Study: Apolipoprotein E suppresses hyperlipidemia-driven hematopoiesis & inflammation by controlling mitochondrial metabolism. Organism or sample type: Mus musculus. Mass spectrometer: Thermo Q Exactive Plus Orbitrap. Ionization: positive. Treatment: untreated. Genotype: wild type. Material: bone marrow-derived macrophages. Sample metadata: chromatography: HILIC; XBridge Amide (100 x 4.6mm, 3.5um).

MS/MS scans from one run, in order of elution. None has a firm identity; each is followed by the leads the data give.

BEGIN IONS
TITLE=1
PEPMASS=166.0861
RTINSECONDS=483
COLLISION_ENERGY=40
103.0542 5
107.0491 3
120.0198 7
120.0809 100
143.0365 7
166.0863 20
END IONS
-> Likely Phenylalanine, NC(Cc1ccccc1)C(=O)O (C9H11NO2, [M+H]+). Likely class: Carboxylic acids and derivatives. Estimated probability 0.77.
Peak formulas, by exact mass: 103.0542: C8H7+ loss of CH5NO2 | 120.0809: C8H10N+ phenylalanine immonium | 166.0863: C9H12NO2+ (precursor)
Structure candidates for C9H11NO2 [M+H]+, most likely first: Phenylalanine, NC(Cc1ccccc1)C(=O)O 0.77 | other 0.23

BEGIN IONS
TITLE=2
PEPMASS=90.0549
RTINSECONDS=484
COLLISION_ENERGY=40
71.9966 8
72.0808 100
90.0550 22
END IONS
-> Ion formula C3H8NO2+; adduct and structure open. This scan alone may not settle the call. Much of the strong signal is not assigned to this ion.

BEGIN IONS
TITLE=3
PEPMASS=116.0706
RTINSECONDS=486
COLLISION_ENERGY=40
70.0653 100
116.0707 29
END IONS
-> Likely Proline, O=C(O)C1CCCN1 or a close isomer (C5H9NO2, [M+H]+). Likely class: Carboxylic acids and derivatives. Estimated probability 0.84.
Peak formulas, by exact mass: 70.0653: C4H8N+ loss of CH2O2 | 116.0707: C5H10NO2+ (precursor)
Structure candidates for C5H9NO2 [M+H]+, most likely first: Proline, O=C(O)C1CCCN1 0.49 | other 0.51
